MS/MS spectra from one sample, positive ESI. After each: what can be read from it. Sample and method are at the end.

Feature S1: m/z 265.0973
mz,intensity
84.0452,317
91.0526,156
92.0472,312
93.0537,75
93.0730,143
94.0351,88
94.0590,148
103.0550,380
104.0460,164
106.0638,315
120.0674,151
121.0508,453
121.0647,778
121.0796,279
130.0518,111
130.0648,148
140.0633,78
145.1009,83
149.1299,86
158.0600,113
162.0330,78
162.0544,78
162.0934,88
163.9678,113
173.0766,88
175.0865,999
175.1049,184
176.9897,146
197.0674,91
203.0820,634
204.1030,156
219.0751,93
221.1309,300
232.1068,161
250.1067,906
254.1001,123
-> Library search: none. No confident formula. Fragments with one fitting formula: 93.0537 C3H9O3+, 84.0452 C4H6NO+. Observed at 346 s.

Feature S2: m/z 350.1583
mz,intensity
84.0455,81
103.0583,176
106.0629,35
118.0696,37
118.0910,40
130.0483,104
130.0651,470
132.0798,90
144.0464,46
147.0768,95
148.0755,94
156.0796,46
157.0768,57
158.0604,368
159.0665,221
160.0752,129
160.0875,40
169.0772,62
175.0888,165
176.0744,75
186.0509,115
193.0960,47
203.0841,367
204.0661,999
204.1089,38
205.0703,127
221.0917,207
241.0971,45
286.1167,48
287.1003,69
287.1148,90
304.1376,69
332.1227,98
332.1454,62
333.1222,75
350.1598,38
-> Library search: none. Formula candidates: C17H24N3O3S+, score 0.24. Fragments with one fitting formula: 84.0455 C4H6NO+. Observed at 359 s.

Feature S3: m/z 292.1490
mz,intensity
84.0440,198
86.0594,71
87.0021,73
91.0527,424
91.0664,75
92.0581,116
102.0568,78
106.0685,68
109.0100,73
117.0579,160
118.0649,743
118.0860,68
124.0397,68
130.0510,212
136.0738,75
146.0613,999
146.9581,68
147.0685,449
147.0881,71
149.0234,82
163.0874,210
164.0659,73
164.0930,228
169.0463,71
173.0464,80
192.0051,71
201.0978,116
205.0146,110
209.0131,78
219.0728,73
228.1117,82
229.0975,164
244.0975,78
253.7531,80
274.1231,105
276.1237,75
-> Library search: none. No confident formula. Fragments with one fitting formula: 118.0860 C5H12NO2+, 102.0568 C4H8NO2+, 86.0594 C4H8NO+. Observed at 353 s.

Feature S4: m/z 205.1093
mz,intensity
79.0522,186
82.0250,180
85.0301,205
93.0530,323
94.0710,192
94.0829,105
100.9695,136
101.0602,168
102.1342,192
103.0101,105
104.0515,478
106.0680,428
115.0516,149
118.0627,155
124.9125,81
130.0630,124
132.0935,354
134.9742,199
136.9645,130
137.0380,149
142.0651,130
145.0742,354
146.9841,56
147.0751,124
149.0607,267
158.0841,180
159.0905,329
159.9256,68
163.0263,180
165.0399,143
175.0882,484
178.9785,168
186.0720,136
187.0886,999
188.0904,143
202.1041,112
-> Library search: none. No confident formula. Fragments with one fitting formula: 85.0301 C4H5O2+. Observed at 343 s.

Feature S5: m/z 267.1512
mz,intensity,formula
84.0440,333,C4H6NO+
84.0539,246,
93.0700,87,C7H9+
103.0520,168,
104.0475,153,
119.0378,90,
121.0639,999,C8H9O+
121.0769,220,C7H9N2+
122.0615,136,C7H8NO+
122.0690,119,
128.9533,93,
130.0510,235,
136.0613,96,
137.0756,87,
138.0847,96,
141.9556,93,
147.0732,93,
157.0695,142,
164.1051,93,
169.1657,104,
182.0781,93,
190.0818,93,
194.1034,110,
195.1423,96,
197.0739,104,
200.7831,93,
204.0653,110,
205.0265,90,
209.1038,90,
216.0629,96,
222.1354,90,
241.1313,90,C15H17N2O+ (C2H2 lost)
243.9875,90,
250.1201,113,C17H16NO+ (NH3 lost)
251.1069,93,
252.0551,130,
-> Ion formula probably C17H19N2O+. (p = 0.54). Observed at 352 s.

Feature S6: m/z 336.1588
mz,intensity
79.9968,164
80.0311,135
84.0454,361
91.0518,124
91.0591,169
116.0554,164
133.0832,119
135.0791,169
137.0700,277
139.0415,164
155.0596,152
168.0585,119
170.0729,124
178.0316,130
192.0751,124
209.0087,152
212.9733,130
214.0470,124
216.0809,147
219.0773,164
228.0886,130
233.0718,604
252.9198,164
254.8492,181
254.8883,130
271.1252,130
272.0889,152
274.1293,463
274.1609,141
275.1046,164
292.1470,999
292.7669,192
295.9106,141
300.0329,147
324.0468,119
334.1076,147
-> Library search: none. Formula candidates: C14H27NO6P+, score 0.21. Fragments with one fitting formula: 84.0454 C4H6NO+. Observed at 344 s.

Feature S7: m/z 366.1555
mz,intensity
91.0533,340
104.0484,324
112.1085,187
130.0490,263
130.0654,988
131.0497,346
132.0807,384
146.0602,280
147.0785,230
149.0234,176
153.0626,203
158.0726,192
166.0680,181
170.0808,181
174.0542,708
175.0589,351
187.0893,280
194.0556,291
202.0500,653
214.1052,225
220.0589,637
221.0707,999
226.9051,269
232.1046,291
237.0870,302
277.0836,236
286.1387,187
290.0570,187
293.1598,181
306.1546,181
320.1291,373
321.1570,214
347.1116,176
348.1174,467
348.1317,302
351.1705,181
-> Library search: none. Formula candidates: C18H24NO7+, score 0.22. Observed at 331 s.

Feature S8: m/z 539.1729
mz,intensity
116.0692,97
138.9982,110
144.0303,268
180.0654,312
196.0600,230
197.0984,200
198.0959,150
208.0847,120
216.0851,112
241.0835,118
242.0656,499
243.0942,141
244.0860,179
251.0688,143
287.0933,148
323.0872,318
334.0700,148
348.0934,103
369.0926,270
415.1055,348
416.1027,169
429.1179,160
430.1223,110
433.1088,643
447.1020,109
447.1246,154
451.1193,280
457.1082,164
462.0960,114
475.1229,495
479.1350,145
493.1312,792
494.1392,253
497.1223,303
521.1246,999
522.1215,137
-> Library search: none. No confident formula. Precursor loses C3H6 to 497.1223, C2H6O to 493.1312. Fragments with one fitting formula: 116.0692 C5H10NO2+. Observed at 322 s.

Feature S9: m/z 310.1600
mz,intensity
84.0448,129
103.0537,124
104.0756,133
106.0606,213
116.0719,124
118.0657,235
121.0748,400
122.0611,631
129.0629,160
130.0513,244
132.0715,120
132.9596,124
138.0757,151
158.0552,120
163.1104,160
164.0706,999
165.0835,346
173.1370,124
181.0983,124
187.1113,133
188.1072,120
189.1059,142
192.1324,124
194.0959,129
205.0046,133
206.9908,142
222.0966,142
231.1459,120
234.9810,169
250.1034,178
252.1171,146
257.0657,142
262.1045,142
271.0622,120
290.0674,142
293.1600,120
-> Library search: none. Formula candidates: C15H24N3O2S+, score 0.10. Fragments with one fitting formula: 116.0719 C5H10NO2+. Observed at 345 s.

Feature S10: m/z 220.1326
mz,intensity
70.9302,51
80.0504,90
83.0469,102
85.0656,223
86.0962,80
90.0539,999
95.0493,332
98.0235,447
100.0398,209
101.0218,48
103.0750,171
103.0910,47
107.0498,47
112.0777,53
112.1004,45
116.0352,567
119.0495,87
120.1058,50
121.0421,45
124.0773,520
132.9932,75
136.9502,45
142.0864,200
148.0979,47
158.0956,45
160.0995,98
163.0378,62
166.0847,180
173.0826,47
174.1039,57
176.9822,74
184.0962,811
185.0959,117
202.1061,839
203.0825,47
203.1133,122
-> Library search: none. No confident formula. Fragments with one fitting formula: 112.0777 C6H10NO+, 90.0539 C3H8NO2+, 86.0962 C5H12N+, 80.0504 C5H6N+. Observed at 339 s.

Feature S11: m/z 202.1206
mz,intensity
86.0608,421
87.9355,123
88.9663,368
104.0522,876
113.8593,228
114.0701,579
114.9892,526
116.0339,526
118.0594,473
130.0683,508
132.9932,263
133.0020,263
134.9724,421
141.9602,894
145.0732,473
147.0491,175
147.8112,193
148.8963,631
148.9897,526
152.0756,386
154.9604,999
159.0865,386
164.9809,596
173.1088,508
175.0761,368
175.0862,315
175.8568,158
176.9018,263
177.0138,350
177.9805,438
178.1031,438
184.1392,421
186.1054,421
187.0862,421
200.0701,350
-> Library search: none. No confident formula. Fragments with one fitting formula: 116.0339 C4H6NO3+, 86.0608 C4H8NO+. Observed at 341 s.

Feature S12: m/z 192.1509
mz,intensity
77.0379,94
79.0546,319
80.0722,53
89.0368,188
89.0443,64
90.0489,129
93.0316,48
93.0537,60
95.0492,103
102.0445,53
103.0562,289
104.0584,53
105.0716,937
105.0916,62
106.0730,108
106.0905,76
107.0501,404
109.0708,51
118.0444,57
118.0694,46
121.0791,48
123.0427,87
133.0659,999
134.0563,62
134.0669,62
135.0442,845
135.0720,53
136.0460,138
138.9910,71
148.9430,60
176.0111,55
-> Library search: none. No confident formula. Observed at 326 s.

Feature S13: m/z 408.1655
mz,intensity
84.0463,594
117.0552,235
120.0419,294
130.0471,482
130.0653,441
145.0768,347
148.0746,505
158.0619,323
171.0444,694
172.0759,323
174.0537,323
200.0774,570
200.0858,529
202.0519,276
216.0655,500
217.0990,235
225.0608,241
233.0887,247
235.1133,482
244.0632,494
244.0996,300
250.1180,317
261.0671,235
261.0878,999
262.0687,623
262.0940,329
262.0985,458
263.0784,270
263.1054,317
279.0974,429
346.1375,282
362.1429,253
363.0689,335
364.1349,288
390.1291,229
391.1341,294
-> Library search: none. No confident formula. Precursor loses NH3 to 391.1341. Fragments with one fitting formula: 84.0463 C4H6NO+. Observed at 344 s.

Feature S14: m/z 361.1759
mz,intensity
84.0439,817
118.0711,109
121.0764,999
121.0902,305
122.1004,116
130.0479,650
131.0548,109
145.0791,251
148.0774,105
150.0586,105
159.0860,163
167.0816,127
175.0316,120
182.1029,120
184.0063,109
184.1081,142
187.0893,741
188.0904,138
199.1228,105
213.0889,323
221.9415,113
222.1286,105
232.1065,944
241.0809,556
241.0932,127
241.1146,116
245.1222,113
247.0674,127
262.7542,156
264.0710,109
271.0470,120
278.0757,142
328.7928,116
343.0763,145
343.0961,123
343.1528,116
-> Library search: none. No confident formula. Precursor loses C6H10O5 to 199.1228. Observed at 338 s.

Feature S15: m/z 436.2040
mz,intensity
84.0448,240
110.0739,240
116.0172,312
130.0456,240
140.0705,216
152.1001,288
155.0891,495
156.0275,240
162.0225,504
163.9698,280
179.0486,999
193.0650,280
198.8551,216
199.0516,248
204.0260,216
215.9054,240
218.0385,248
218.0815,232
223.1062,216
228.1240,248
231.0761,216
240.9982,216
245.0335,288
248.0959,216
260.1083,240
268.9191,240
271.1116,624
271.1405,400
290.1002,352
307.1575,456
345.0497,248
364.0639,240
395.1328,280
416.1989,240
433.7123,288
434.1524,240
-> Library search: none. No confident formula. Precursor loses C5H7NO3 to 307.1575. Observed at 328 s.
